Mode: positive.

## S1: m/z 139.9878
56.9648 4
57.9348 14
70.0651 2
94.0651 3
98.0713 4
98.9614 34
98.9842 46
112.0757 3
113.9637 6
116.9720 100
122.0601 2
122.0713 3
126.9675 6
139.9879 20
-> Reads as inorganic or metal-containing ion. Energy setting: 20.

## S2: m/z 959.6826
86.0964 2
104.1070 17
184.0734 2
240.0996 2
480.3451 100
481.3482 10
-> Best ion formula, uncertain: C48H101N2O12P2+. Energy setting: 20.
Peak assignments: 104.1070 C5H14NO+; 480.3451 C24H51NO6P+

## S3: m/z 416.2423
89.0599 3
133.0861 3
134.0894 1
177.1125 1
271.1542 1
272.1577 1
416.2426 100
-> Best ion formula, uncertain: C24H34NO5+. This spectrum alone may not be enough to confirm it. Energy setting: 25.
Peak assignments: 271.1542 C14H23O5+; 416.2426 C24H34NO5+ precursor

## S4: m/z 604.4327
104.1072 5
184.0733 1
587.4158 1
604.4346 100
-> Probably LPC 24:2, C32H62NO7P, as [M+H]+. Energy setting: 10.
Peak assignments: 104.1072 C5H14NO+; 184.0733 C5H15NO4P+; 604.4346 C32H63NO7P+ precursor

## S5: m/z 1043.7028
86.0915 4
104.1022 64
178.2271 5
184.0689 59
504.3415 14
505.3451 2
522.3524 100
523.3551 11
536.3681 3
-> The ion is C52H105N2O14P2+. A better scan would help confirm this. Much of the strong signal is not assigned to this ion. Energy setting: 25.

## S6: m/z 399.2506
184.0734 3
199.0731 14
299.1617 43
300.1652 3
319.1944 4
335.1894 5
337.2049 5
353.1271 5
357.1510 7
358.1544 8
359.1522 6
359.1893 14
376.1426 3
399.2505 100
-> [M+H]+ of C18H39O7P; best candidate, uncertain: Tri(butoxyethyl)phosphate, CCCCOCCOP(=O)(OCCOCCCC)OCCOCCCC. Energy setting: 10.
Candidates for C18H39O7P [M+H]+, with the chance of each: Tri(butoxyethyl)phosphate, CCCCOCCOP(=O)(OCCOCCCC)OCCOCCCC (79%); tris[1-(2-methylpropoxy)ethyl] phosphate, CC(C)COC(C)OP(=O)(OC(C)OCC(C)C)OC(C)OCC(C)C (5%); other (16%)
Peak assignments: 199.0731 C6H16O5P+; 299.1617 C12H28O6P+; 399.2505 C18H40O7P+ precursor

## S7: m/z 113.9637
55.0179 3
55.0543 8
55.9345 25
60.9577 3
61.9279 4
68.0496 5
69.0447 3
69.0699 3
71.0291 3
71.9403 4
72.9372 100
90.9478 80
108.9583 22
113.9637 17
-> Reads as iron adduct ion (FeC2H4NO+). Energy setting: 50.

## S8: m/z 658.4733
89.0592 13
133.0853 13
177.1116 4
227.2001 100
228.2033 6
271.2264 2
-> [M+NH4]+ of C32H64O12; probably CCCCCCCCCCCC(=O)OCCOCCOCCOCCOCCOCCOCCOCCOCCOCCO or a near isomer. Energy setting: 25.
Candidates for C32H64O12 [M+NH4]+, with the chance of each: CCCCCCCCCCCC(=O)OCCOCCOCCOCCOCCOCCOCCOCCOCCOCCO (73%); other (27%)
Peak assignments: 89.0592 C4H9O2+; 133.0853 C6H13O3+; 227.2001 C14H27O2+

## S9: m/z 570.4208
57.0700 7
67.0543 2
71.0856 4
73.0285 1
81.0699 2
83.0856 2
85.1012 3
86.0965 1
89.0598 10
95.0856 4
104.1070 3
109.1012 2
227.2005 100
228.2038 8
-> [M+NH4]+ of C28H56O10; probably CCCCCCCCCCCC(=O)OCCOCCOCCOCCOCCOCCOCCOCCO or a near isomer. Likely class: Fatty Acyls. A better scan would help confirm this. Energy setting: 50.
Candidates for C28H56O10 [M+NH4]+, with the chance of each: CCCCCCCCCCCC(=O)OCCOCCOCCOCCOCCOCCOCCOCCO (71%); other (29%)
Peak assignments: 57.0700 C4H9+; 71.0856 C5H11+; 89.0598 C4H9O2+; 95.0856 C7H11+; 227.2005 C14H27O2+

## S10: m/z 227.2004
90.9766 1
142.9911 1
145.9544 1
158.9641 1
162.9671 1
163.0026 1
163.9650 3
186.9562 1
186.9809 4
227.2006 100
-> The ion is C14H27O2+. Possibly formed in the source. Energy setting: 10.

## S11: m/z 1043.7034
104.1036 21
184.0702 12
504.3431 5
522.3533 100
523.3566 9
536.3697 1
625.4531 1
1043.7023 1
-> The ion is C52H105N2O14P2+. Much of the strong signal is not assigned to this ion. Energy setting: 20.

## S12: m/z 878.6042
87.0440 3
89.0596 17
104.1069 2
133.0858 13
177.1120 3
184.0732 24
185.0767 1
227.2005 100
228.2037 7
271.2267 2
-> [M+NH4]+ of C42H84O17; probably CCCCCCCCCCCC(=O)OCCOCCOCCOCCOCCOCCOCCOCCOCCOCCOCCOCCOCCOCCOCCO or a near isomer. Likely class: Fatty Acyls. Energy setting: 25.
Candidates for C42H84O17 [M+NH4]+, with the chance of each: CCCCCCCCCCCC(=O)OCCOCCOCCOCCOCCOCCOCCOCCOCCOCCOCCOCCOCCOCCOCCO (74%); other (26%)
Peak assignments: 89.0596 C4H9O2+; 133.0858 C6H13O3+; 184.0732 C9H12O4+•; 227.2005 C14H27O2+

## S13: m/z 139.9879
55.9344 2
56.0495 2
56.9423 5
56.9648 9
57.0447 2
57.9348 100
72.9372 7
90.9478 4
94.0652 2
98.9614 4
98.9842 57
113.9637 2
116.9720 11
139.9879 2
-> Reads as inorganic or metal-containing ion. A better scan would help confirm this. Energy setting: 50.

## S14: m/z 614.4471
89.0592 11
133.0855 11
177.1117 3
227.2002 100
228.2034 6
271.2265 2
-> [M+NH4]+ of C30H60O11; probably CCCCCCCCCCCC(=O)OCCOCCOCCOCCOCCOCCOCCOCCOCCO or a near isomer. Likely class: Fatty Acyls. Energy setting: 25.
Candidates for C30H60O11 [M+NH4]+, with the chance of each: CCCCCCCCCCCC(=O)OCCOCCOCCOCCOCCOCCOCCOCCOCCO (73%); other (27%)
Peak assignments: 89.0592 C4H9O2+; 133.0855 C6H13O3+; 227.2002 C14H27O2+

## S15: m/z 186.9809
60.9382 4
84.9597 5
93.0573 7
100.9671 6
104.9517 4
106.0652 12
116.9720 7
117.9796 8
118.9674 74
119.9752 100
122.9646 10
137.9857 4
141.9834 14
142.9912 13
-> Reads as inorganic or metal-containing ion. Energy setting: 30.

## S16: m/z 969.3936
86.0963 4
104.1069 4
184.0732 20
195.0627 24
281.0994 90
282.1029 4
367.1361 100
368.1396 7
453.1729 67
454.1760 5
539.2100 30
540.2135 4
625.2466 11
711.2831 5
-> Ion C44H66NaO22+, likely [M+Na]+ of C44H66O22; structure open. Energy setting: 30.
Candidates for C44H66O22 [M+Na]+, with the chance of each: CC1CC(=O)OC(C)CC(=O)OC(C)CC(=O)OC(C)CC(=O)OC(C)CC(=O)OC(C)CC(=O)OC(C)CC(=O)OC(C)CC(=O)OC(C)CC(=O)OC(C)CC(=O)OC(C)CC(=O)O1 (in silico) (20%); other (80%)
Peak assignments: 184.0732 C9H12O4+•; 195.0627 C8H12NaO4+; 281.0994 C12H18NaO6+; 367.1361 C16H24NaO8+; 453.1729 C20H30NaO10+; 539.2100 C24H36NaO12+; 625.2466 C28H42NaO14+; 711.2831 C32H48NaO16+

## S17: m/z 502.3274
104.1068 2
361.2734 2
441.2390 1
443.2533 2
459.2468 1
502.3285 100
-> Probably LPC O-16:1, C24H50NO6P, as [M+Na]+. Energy setting: 10.
Peak assignments: 104.1068 C5H14NO+; 361.2734 C23H37O3+; 443.2533 C21H41NaO6P+ loss of C3H9N; 502.3285 C24H50NNaO6P+ precursor

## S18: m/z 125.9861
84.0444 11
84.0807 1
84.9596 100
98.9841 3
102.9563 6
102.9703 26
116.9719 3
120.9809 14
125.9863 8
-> Reads as calcium adduct ion (CaC3H4NO2+). Energy setting: 10.

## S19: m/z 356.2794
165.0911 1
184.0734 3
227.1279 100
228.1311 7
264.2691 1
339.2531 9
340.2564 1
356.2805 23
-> [M+NH4]+ of C20H34O4, probably CC(C)(C)CC(C)(C)c1ccc(OCCOCCOCCO)cc1. Energy setting: 10.
Candidates for C20H34O4 [M+NH4]+, with the chance of each: CC(C)(C)CC(C)(C)c1ccc(OCCOCCOCCO)cc1 (72%); CCCCCC(C)(C)c1ccc(OCCOCCOCCO)cc1 (3%); other (25%)
Peak assignments: 227.1279 C12H19O4+ from *c1ccc(OCCOCCOCCO)cc1; 339.2531 C20H35O4+ loss of NH3; 356.2805 C20H38NO4+ precursor

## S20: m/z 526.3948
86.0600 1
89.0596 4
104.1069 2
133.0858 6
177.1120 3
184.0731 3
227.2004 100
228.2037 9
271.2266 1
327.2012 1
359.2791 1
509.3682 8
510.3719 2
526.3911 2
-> [M+NH4]+ of C26H52O9; probably CCCCCCCCCCCC(=O)OCCOCCOCCOCCOCCOCCOCCO or a near isomer. Likely class: Fatty Acyls. Energy setting: 20.
Candidates for C26H52O9 [M+NH4]+, with the chance of each: CCCCCCCCCCCC(=O)OCCOCCOCCOCCOCCOCCOCCO (73%); other (27%)
Peak assignments: 133.0858 C6H13O3+; 227.2004 C14H27O2+; 509.3682 C26H53O9+ loss of NH3; 526.3911 C26H56NO9+ precursor

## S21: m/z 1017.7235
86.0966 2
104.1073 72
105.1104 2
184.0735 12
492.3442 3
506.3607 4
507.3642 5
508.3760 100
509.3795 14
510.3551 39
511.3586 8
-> Best ion formula, uncertain: C52H105O18+. This ion alone may not settle the call. Energy setting: 20.
Peak assignments: 184.0735 C9H12O4+•; 508.3760 C30H52O6+•; 510.3551 C29H50O7+•

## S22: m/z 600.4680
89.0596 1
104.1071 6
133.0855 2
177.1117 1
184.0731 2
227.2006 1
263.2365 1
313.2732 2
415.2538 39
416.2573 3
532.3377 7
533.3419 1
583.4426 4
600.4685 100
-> [M+NH4]+ of C30H62O10; a weak lead is Polidocanol, CCCCCCCCCCCCOCCOCCOCCOCCOCCOCCOCCOCCOCCO or something close to it. Likely class: Organooxygen compounds. Energy setting: 10.
Candidates for C30H62O10 [M+NH4]+, with the chance of each: Polidocanol, CCCCCCCCCCCCOCCOCCOCCOCCOCCOCCOCCOCCOCCO (29%); CCCCCCCCCCC(C)OCCOCCOCCOCCOCCOCCOCCOCCOCCO (in silico) (6%); other (65%)
Peak assignments: 133.0855 C6H13O3+; 313.2732 C19H37O3+; 415.2538 C18H39O10+; 583.4426 C30H63O10+ loss of NH3; 600.4685 C30H66NO10+ precursor

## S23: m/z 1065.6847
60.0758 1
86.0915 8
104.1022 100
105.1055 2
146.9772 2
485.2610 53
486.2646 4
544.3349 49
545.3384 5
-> The ion is C52H104N2NaO14P2+. A better scan would help confirm this. Much of the strong signal is not assigned to this ion. Energy setting: 25.

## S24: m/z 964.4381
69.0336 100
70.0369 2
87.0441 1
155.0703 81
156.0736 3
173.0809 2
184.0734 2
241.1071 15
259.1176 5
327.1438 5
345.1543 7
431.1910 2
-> Ion C44H70NO22+, likely [M+NH4]+ of C44H66O22; structure open. This ion alone may not settle the call. Energy setting: 20.
Peak assignments: 69.0336 C4H5O+; 155.0703 C8H11O3+; 241.1071 C12H17O5+; 259.1176 C12H19O6+; 327.1438 C16H23O7+; 345.1543 C16H25O8+

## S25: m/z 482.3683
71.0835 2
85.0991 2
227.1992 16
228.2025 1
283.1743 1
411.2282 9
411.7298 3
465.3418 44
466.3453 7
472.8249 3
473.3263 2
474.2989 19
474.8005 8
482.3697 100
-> The ion is C24H52NO8+. A better scan would help confirm this. Energy setting: 10.

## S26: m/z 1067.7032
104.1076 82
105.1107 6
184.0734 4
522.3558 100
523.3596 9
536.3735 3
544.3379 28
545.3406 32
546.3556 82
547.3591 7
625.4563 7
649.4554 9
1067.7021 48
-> Best ion formula, uncertain: C52H104N2NaO14P2+. What was isolated is the M+2 isotope of that ion. Energy setting: 10.

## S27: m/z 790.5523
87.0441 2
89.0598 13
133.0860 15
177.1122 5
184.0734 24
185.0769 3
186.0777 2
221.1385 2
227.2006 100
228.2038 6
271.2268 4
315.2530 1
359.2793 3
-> [M+NH4]+ of C38H76O15; probably CCCCCCCCCCCC(=O)OCCOCCOCCOCCOCCOCCOCCOCCOCCOCCOCCOCCOCCO or a near isomer. Likely class: Fatty Acyls. Energy setting: 20.
Candidates for C38H76O15 [M+NH4]+, with the chance of each: CCCCCCCCCCCC(=O)OCCOCCOCCOCCOCCOCCOCCOCCOCCOCCOCCOCCOCCO (72%); other (28%)
Peak assignments: 89.0598 C4H9O2+; 133.0860 C6H13O3+; 177.1122 C8H17O4+; 184.0734 C9H12O4+•; 227.2006 C14H27O2+

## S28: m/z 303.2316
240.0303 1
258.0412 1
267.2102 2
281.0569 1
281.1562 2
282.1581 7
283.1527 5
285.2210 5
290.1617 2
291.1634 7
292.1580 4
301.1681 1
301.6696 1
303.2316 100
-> Best ion formula, uncertain: C20H31O2+. Energy setting: 10.

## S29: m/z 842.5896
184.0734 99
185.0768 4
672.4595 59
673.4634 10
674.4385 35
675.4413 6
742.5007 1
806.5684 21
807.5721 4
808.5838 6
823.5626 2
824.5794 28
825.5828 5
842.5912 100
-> Probably PC 38:4;O2, C46H84NO10P, as [M+H]+. Energy setting: 10.
Peak assignments: 184.0734 C5H15NO4P+; 672.4595 C36H67NO8P+; 674.4385 C35H65NO9P+; 806.5684 C46H81NO8P+ loss of 2 H2O; 824.5794 C46H83NO9P+ loss of H2O; 842.5912 C46H85NO10P+ precursor

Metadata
Species named by the depositors: Homo sapiens
Data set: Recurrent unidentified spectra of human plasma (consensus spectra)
